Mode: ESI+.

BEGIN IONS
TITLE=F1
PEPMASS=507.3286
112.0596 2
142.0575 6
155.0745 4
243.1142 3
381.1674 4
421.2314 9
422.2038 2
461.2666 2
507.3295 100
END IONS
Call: Best ion formula, uncertain: C29H47O7+. Eluted at 46.5 min.

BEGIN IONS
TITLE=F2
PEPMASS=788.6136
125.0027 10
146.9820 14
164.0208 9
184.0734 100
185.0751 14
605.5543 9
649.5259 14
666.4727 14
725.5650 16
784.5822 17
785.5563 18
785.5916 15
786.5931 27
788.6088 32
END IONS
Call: Ion C44H87NO8P+, likely [M+H]+ of C44H86NO8P; structure open. Eluted at 50.0 min.

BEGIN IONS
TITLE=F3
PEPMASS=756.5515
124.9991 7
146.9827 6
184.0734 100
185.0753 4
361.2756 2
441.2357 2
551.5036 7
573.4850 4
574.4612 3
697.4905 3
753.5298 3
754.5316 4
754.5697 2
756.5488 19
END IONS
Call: Ion C42H79NO8P+, likely [M+H]+ of C42H78NO8P; structure open. Class: Glycerophospholipids. Eluted at 47.6 min.
Assigned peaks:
  m/z 124.9991 C2H6O4P+
  m/z 146.9827 C4H4O4P+
  m/z 551.5036 C35H67O4+
  m/z 756.5488 precursor

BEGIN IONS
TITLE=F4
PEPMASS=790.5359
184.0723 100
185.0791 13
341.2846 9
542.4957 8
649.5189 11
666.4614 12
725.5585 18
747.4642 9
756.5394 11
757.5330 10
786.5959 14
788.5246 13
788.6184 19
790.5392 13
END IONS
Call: Best ion formula, uncertain: C45H77NO8P+. Class: Glycerophospholipids. Eluted at 50.1 min.
Assigned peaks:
  m/z 185.0791 C9H13O4+
  m/z 341.2846 C24H37O+
  m/z 542.4957 C36H64NO2+
  m/z 649.5189 C43H69O4+ (loss of C2H8NO4P)
  m/z 790.5392 precursor

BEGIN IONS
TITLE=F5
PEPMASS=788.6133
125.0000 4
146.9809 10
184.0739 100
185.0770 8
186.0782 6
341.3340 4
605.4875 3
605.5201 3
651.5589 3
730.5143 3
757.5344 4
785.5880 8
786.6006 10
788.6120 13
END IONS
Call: Ion C44H87NO8P+, likely [M+H]+ of C44H86NO8P; structure open. Class: Glycerophospholipids. Eluted at 47.9 min.
Assigned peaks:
  m/z 125.0000 C2H6O4P+
  m/z 788.6120 precursor

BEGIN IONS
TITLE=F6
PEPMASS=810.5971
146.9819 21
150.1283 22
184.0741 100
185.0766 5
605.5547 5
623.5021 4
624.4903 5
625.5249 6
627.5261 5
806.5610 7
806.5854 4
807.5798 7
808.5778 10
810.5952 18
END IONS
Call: Ion C46H85NO8P+, likely [M+H]+ of C46H84NO8P; structure open. Class: Glycerophospholipids. Eluted at 49.6 min.
Assigned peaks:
  m/z 150.1283 C10H16N+
  m/z 605.5547 C39H73O4+
  m/z 810.5952 precursor

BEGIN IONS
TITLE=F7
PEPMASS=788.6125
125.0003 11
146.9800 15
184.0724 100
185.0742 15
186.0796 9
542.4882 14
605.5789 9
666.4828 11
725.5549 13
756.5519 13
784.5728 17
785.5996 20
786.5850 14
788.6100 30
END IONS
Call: Ion C44H87NO8P+, likely [M+H]+ of C44H86NO8P; structure open. Class: Glycerophospholipids. Eluted at 49.5 min.
Assigned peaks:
  m/z 125.0003 C2H6O4P+
  m/z 725.5549 C42H78O7P+ (loss of C2H9NO)
  m/z 788.6100 precursor

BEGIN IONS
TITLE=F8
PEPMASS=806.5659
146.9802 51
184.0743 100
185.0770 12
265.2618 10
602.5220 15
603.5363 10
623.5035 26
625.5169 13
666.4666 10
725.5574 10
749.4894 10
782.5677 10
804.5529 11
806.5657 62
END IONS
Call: Ion C46H81NO8P+, likely [M+H]+ of C46H80NO8P; structure open. Class: Glycerophospholipids. Eluted at 49.9 min.
Assigned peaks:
  m/z 603.5363 C39H71O4+
  m/z 806.5657 precursor

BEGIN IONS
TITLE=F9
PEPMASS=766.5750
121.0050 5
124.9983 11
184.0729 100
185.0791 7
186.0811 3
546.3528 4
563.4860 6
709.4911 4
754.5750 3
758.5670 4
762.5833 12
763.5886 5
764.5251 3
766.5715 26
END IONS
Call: Best ion formula, uncertain: C44H81NO7P+. A better scan would help confirm this. Eluted at 46.3 min.
Assigned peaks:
  m/z 121.0050 C3H6O3P+
  m/z 124.9983 C2H6O4P+
  m/z 766.5715 precursor

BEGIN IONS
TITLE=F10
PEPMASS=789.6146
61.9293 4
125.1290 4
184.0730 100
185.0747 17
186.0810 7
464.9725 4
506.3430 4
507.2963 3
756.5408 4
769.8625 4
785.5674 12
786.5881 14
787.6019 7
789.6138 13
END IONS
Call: A weak lead: PC 36:1, C44H86NO8P, [M+H]+. The selected precursor is its M+1 isotope peak. Eluted at 47.5 min.

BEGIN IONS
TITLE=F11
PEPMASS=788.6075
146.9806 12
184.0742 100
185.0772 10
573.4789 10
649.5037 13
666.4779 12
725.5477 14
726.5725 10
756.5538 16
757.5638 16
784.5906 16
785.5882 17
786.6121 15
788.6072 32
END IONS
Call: A weak lead: PC 36:1, C44H86NO8P, [M+H]+. A better scan would help confirm this. Eluted at 50.2 min.
Assigned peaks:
  m/z 725.5477 C42H78O7P+ (loss of C2H9NO)
  m/z 726.5725 C42H81NO6P+ (loss of C2H6O2)

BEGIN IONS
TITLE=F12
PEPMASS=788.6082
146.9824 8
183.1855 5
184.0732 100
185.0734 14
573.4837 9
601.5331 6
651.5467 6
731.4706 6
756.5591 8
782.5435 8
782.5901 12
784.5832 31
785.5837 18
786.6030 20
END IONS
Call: Best ion formula, uncertain: C44H87NO8P+. A better scan would help confirm this. Eluted at 48.3 min.
Assigned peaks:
  m/z 601.5331 C36H74O4P+ (loss of C8H13NO4)
  m/z 651.5467 C40H76O4P+ (loss of C4H11NO4)

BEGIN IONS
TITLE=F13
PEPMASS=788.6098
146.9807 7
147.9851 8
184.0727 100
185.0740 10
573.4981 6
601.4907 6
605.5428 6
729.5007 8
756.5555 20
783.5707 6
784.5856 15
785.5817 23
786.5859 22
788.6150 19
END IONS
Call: Ion C44H87NO8P+, likely [M+H]+ of C44H86NO8P; structure open. Eluted at 48.4 min.
Assigned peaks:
  m/z 573.4981 C34H70O4P+
  m/z 788.6150 precursor

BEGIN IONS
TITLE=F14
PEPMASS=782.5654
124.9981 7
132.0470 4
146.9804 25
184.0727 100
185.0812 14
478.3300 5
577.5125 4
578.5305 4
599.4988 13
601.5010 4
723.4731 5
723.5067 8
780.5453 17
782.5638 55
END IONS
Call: Best ion formula, uncertain: C44H81NO8P+. Class: Glycerophospholipids. Eluted at 46.3 min.
Assigned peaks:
  m/z 124.9981 C2H6O4P+
  m/z 185.0812 C9H13O4+
  m/z 478.3300 C24H49NO6P+
  m/z 782.5638 precursor

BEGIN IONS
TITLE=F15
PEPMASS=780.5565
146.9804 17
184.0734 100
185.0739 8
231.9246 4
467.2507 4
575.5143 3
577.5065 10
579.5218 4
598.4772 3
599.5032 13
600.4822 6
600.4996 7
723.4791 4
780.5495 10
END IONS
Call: Probably PC 36:5, C44H78NO8P, as [M+H]+. A better scan would help confirm this. Eluted at 47.2 min.
Assigned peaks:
  m/z 599.5032 C39H67O4+ (loss of C5H12NO4P)
  m/z 600.4996 C38H66NO4+ (loss of C6H13O4P)
  m/z 780.5495 precursor

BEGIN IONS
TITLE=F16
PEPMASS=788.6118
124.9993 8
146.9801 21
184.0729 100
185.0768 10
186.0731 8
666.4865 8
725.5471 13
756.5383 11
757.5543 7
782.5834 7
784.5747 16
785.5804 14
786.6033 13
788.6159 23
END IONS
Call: Ion C44H87NO8P+, likely [M+H]+ of C44H86NO8P; structure open. Class: Glycerophospholipids. Eluted at 49.0 min.
Assigned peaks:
  m/z 124.9993 C2H6O4P+
  m/z 725.5471 C42H78O7P+ (loss of C2H9NO)
  m/z 788.6159 precursor

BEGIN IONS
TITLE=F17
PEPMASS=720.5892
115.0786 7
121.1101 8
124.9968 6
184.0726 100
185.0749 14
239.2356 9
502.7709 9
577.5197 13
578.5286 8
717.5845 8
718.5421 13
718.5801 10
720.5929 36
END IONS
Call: Probably PC O-32:0, C40H82NO7P, as [M+H]+. Eluted at 46.7 min.
Assigned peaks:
  m/z 239.2356 C16H31O+
  m/z 577.5197 C37H69O4+ (loss of C3H14NO3P)
  m/z 578.5286 C33H73NO4P+ (loss of C7H10O3)
  m/z 720.5929 precursor

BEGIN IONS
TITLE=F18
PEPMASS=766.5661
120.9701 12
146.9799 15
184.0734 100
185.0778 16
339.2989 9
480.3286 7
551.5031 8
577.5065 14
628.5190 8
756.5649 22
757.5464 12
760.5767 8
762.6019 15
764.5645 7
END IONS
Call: Best ion formula, uncertain: C44H81NO7P+. A better scan would help confirm this. Eluted at 47.9 min.
Assigned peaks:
  m/z 120.9701 C2H2O4P+
  m/z 551.5031 C35H67O4+

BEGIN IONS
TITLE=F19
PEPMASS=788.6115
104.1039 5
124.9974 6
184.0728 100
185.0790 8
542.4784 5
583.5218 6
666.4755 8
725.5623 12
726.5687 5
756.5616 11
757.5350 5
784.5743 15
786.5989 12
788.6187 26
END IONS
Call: Ion C44H87NO8P+, likely [M+H]+ of C44H86NO8P; structure open. Eluted at 50.0 min.
Assigned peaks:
  m/z 542.4784 C32H64NO5+
  m/z 583.5218 C36H72O3P+
  m/z 788.6187 precursor

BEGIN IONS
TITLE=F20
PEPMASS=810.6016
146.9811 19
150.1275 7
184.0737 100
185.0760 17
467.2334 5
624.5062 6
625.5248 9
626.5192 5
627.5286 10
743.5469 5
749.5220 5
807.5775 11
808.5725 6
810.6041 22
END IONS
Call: Probably PC 38:4, C46H84NO8P, as [M+H]+. Eluted at 47.4 min.
Assigned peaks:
  m/z 150.1275 C10H16N+
  m/z 624.5062 C37H71NO4P+ (loss of C9H14O4)
  m/z 810.6041 precursor

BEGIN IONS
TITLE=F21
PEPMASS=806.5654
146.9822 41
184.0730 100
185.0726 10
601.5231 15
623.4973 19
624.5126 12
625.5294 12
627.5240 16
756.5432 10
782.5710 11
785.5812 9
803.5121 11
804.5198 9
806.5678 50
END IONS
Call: Ion C46H81NO8P+, likely [M+H]+ of C46H80NO8P; structure open. Class: Glycerophospholipids. Eluted at 49.8 min.
Assigned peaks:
  m/z 601.5231 C39H69O4+
  m/z 806.5678 precursor

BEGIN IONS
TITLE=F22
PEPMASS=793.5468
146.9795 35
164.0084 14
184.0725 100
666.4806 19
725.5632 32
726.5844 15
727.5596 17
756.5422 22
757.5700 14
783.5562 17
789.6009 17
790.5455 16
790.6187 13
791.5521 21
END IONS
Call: A weak lead: PC 36:7, C44H74NO8P, [M+NH4]+. Eluted at 49.2 min.

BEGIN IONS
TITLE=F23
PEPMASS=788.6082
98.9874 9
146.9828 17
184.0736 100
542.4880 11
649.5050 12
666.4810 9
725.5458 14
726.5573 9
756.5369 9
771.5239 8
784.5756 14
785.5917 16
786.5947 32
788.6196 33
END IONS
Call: Best ion formula, uncertain: C44H87NO8P+. Eluted at 50.1 min.
Assigned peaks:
  m/z 146.9828 C4H4O4P+
  m/z 725.5458 C42H78O7P+ (loss of C2H9NO)
  m/z 788.6196 precursor

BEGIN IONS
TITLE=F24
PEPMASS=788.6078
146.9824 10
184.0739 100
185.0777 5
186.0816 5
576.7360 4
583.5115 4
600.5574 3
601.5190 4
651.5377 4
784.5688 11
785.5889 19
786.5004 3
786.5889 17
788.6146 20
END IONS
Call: Best ion formula, uncertain: C44H87NO8P+. A better scan would help confirm this. Eluted at 46.8 min.

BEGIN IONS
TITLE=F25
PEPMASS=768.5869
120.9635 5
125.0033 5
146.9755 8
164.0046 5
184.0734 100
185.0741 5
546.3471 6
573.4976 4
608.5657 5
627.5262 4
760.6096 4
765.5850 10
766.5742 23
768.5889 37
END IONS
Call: Ion C44H83NO7P+, likely [M+H]+ of C44H82NO7P; structure open. Class: Glycerophospholipids. Eluted at 46.5 min.
Assigned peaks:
  m/z 608.5657 C38H74NO4+ (loss of C6H9O3P)
  m/z 768.5889 precursor

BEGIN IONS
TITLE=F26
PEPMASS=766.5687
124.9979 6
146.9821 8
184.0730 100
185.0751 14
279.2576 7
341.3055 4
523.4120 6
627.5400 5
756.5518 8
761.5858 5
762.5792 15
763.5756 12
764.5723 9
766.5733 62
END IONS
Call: Best ion formula, uncertain: C44H81NO7P+. Class: Glycerophospholipids. A better scan would help confirm this. Eluted at 47.3 min.
Assigned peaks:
  m/z 341.3055 C21H41O3+
  m/z 523.4120 C28H60O6P+
  m/z 627.5400 C41H71O4+ (loss of C3H10NO3P)
  m/z 766.5733 precursor

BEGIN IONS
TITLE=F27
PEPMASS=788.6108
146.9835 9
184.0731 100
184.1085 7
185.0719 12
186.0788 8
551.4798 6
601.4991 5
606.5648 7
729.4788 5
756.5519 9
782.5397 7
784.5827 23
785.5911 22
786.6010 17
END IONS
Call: Ion C44H87NO8P+, likely [M+H]+ of C44H86NO8P; structure open. Class: Glycerophospholipids. Eluted at 48.2 min.
Assigned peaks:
  m/z 146.9835 C4H4O4P+
  m/z 184.1085 C6H19NO3P+
  m/z 551.4798 C31H68O5P+

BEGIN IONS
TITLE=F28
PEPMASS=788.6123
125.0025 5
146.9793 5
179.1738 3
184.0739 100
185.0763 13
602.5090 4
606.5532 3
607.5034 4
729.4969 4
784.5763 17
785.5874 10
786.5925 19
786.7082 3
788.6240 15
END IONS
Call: Ion C44H87NO8P+, likely [M+H]+ of C44H86NO8P; structure open. Class: Glycerophospholipids. Eluted at 47.4 min.

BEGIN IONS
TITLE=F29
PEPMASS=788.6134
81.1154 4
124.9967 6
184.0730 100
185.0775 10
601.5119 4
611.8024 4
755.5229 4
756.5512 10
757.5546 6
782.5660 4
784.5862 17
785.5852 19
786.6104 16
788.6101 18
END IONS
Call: Ion C44H87NO8P+, likely [M+H]+ of C44H86NO8P; structure open. Class: Glycerophospholipids. Eluted at 48.4 min.

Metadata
Species: Homo sapiens
Acquired on: maXis
Study design: Metabolomics of human cystic fibrosis lung tissue samples analysed by mass spectrometry.
Method: maXis instrument
Material: lung tissue
Clinical group: cystic fibrosis
Title: CysticFibrosis LungTissue
Accession: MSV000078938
